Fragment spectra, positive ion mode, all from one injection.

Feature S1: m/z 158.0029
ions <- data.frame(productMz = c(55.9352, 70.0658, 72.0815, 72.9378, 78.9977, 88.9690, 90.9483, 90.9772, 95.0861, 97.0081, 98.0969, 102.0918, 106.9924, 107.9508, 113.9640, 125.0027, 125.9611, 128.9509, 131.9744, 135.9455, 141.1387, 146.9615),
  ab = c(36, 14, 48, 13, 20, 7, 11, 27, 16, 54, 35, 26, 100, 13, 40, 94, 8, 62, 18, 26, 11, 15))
Unassigned. Retention time: 256 s.

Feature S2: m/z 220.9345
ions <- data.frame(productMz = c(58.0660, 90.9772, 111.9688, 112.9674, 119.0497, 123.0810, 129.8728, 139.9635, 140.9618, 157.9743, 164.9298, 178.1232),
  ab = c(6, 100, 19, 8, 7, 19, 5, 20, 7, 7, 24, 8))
Likely inorganic or metal-containing ion. Estimated probability 0.80. Retention time: 257 s.

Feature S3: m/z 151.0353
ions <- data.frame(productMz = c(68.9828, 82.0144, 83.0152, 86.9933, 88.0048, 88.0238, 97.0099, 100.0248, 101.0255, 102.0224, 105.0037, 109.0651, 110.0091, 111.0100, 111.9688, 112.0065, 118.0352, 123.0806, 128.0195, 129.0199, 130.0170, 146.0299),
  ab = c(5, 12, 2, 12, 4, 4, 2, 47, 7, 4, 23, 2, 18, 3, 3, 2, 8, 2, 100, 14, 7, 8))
Probably not a sample metabolite as such: magnesium adduct ion, MgC5H7N2O2+. Estimated probability 0.79. Retention time: 258 s.

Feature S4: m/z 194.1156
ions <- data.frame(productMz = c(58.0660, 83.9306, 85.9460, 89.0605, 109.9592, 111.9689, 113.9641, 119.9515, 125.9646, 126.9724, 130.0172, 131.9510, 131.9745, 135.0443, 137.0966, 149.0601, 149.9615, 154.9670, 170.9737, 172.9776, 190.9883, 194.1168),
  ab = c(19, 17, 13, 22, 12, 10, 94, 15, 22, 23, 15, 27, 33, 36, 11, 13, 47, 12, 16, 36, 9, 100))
Likely inorganic or metal-containing ion. This scan alone may not settle the call. Estimated probability 0.78. Retention time: 258 s.

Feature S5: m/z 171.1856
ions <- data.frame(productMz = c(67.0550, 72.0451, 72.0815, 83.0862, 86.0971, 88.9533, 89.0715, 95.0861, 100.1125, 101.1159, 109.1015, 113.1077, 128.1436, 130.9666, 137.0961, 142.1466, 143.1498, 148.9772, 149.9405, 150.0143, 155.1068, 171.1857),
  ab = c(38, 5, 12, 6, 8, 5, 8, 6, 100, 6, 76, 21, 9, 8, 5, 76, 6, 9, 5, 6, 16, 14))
Likely formula C10H22N2 ([M+H]+, ion C10H23N2+). Estimated probability 0.84. Retention time: 260 s.
Fragment ions: 67.0550: C5H7+ (C5H16N2 lost) | 72.0815: C4H10N+ (C6H13N lost) | 83.0862: C6H11+ (C4H12N2 lost) | 86.0971: C5H12N+ (C5H11N lost) | 100.1125: C6H14N+ (C4H9N lost) | 113.1077: C6H13N2+ (C4H10 lost) | 128.1436: C8H18N+ (C2H5N lost) | 171.1857: C10H23N2+ precursor

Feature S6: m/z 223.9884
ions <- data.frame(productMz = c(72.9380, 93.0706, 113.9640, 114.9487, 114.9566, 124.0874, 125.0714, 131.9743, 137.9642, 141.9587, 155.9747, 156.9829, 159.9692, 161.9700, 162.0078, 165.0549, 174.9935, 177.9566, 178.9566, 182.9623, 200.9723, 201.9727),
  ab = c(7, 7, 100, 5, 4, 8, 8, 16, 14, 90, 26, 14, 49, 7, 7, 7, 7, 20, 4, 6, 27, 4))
Likely inorganic or metal-containing ion. Estimated probability 0.80. Retention time: 260 s.

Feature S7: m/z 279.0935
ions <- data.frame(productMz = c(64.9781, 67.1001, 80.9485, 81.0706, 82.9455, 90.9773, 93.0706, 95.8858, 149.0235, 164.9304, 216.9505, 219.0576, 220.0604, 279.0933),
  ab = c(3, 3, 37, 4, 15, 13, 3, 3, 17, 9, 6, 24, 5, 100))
The ion is C18H16OP+. This scan alone may not settle the call. Much of the strong signal is not assigned to this ion. Retention time: 261 s.

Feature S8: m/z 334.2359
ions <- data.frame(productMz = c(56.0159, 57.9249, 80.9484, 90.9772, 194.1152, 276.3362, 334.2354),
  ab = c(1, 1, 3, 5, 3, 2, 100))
Tentative composition C18H33NNaO3+. This scan alone may not settle the call. Retention time: 262 s.

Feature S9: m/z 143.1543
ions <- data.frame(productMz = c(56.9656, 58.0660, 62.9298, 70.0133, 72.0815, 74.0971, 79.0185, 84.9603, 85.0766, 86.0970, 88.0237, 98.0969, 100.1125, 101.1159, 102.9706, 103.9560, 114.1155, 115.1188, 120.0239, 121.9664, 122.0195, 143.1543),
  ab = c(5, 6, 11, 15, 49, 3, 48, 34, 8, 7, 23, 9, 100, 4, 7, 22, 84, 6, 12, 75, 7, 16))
Likely formula C8H18N2 ([M+H]+, ion C8H19N2+). Retention time: 264 s.

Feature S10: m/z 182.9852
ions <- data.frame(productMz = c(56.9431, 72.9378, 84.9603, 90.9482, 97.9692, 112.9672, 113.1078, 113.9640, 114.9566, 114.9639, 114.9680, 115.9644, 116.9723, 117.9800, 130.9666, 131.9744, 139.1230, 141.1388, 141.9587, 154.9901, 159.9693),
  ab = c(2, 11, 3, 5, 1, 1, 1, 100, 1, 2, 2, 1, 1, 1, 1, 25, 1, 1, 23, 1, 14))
Likely inorganic or metal-containing ion. Estimated probability 0.80. Retention time: 265 s.

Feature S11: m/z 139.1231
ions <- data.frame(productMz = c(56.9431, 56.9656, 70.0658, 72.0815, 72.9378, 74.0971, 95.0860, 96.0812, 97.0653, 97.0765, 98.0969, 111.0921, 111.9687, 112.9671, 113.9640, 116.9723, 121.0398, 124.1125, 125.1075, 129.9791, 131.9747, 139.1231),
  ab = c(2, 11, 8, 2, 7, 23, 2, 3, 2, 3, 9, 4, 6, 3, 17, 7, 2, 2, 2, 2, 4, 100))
Tentative composition C8H15N2+. This spectrum alone may not be enough to confirm it. Retention time: 266 s.

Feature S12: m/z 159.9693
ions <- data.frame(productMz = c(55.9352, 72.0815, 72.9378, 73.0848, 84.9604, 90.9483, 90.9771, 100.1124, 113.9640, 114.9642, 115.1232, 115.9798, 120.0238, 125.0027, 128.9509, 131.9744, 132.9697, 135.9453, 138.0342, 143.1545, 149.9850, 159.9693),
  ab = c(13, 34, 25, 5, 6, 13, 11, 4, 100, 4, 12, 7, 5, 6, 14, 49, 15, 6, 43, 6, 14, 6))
Likely inorganic or metal-containing ion. Estimated probability 0.80. Retention time: 267 s.

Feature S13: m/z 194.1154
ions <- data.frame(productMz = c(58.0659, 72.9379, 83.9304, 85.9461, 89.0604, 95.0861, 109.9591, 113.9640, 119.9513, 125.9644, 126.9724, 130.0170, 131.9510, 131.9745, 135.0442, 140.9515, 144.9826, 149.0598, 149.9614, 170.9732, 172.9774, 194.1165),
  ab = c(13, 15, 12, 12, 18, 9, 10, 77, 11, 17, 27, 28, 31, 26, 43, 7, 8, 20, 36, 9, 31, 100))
Likely inorganic or metal-containing ion. This scan alone may not settle the call. Estimated probability 0.78. Retention time: 269 s.

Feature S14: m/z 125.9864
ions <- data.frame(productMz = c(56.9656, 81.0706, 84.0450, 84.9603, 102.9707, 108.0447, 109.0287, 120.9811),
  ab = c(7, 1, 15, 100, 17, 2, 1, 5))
Probably not a sample metabolite as such: calcium adduct ion, CaC3H4NO2+. Estimated probability 0.65. Retention time: 271 s.

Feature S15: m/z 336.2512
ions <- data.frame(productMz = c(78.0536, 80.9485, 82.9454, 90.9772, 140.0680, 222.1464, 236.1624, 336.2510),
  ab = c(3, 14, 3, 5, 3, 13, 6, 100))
Tentative composition C18H35NNaO3+. This scan alone may not settle the call. Retention time: 272 s.

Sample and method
MS platform: Q Exactive
Study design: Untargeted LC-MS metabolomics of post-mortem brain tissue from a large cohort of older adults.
Run details: run type: blank
Dataset: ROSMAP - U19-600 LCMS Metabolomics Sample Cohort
